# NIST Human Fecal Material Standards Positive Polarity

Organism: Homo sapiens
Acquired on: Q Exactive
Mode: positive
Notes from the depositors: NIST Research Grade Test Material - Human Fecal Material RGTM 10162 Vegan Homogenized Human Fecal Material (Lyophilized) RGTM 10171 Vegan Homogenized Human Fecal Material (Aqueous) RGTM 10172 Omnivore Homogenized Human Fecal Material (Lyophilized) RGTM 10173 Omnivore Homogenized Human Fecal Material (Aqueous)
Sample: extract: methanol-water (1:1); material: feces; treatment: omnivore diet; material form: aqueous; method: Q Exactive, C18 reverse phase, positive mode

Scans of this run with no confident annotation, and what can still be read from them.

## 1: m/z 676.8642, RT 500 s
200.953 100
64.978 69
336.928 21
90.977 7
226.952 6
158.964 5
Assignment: Reads as inorganic or metal-containing ion. Confidence 0.80.

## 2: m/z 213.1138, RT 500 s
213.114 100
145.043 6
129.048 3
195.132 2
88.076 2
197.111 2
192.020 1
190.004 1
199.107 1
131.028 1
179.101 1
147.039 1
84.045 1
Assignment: Ion formula probably C12H13N4+. Another ion of the same compound would help confirm this.

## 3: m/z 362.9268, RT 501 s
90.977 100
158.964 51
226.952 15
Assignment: Likely salt cluster ion: C5H5O10Na6+. Confidence 0.94.

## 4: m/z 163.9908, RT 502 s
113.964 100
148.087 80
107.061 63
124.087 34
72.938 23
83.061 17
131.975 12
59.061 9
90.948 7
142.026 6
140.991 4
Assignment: Reads as inorganic or metal-containing ion. This scan alone may not settle the call. Confidence 0.78.

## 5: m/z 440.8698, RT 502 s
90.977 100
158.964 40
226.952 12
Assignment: Reads as inorganic or metal-containing ion. Confidence 0.80.

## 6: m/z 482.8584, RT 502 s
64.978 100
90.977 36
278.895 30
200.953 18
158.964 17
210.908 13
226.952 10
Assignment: Reads as inorganic or metal-containing ion. Confidence 0.80.

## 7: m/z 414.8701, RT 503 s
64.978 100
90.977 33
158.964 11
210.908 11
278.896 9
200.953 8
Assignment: Reads as inorganic or metal-containing ion. Confidence 0.80.

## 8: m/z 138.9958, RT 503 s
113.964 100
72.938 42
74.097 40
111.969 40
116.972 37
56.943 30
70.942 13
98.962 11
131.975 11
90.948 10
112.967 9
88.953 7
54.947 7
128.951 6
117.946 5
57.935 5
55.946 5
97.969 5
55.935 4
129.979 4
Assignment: Reads as inorganic or metal-containing ion. Confidence 0.80.

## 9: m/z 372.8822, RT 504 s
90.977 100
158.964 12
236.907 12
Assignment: Reads as inorganic or metal-containing ion. Confidence 0.80.

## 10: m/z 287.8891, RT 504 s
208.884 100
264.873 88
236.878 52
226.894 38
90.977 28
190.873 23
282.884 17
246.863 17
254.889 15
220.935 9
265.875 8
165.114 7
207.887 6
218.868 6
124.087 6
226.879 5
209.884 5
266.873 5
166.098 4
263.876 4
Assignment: Reads as inorganic or metal-containing ion. Confidence 0.80.

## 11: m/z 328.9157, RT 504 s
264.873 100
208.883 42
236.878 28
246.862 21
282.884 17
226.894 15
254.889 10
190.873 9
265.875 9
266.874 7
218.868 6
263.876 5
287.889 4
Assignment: Reads as inorganic or metal-containing ion. Confidence 0.80.

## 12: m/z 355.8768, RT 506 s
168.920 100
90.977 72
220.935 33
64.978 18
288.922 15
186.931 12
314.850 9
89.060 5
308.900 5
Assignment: Reads as inorganic or metal-containing ion. Confidence 0.80.

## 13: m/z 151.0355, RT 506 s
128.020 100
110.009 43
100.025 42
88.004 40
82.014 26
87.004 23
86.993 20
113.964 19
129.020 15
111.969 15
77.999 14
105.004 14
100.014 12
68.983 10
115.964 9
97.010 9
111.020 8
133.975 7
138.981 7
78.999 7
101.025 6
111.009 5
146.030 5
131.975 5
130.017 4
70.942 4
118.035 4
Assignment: Likely magnesium adduct ion: MgC5H7N2O2+. This scan alone may not settle the call. Confidence 0.77.

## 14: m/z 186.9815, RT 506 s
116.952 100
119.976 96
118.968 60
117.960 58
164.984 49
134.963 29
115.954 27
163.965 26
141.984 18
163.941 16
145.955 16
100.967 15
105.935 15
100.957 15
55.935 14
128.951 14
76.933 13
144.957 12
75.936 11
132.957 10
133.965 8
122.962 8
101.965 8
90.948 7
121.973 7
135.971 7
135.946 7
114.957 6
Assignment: Reads as inorganic or metal-containing ion. Confidence 0.80.

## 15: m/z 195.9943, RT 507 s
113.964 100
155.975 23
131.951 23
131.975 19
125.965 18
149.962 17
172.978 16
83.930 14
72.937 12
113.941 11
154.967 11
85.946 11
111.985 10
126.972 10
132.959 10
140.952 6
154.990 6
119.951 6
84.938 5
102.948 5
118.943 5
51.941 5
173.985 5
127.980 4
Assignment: Reads as inorganic or metal-containing ion. Confidence 0.80.

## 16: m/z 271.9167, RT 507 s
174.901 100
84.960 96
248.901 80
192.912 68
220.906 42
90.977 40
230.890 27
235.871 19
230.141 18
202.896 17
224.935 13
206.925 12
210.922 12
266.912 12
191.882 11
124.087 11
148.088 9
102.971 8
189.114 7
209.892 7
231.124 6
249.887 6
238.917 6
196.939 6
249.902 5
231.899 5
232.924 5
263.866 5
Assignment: Reads as inorganic or metal-containing ion. Confidence 0.80.

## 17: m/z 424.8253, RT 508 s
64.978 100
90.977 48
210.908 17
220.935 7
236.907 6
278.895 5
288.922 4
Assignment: Reads as inorganic or metal-containing ion. Confidence 0.80.

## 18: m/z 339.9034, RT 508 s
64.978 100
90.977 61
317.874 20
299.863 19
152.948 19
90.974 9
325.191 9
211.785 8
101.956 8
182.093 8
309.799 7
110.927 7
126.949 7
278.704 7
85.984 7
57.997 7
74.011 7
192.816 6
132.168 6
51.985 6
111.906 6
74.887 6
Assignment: Reads as inorganic or metal-containing ion. Confidence 0.65.

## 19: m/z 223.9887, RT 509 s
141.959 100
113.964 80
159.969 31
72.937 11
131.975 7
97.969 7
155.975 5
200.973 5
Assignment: Reads as inorganic or metal-containing ion. Confidence 0.80.
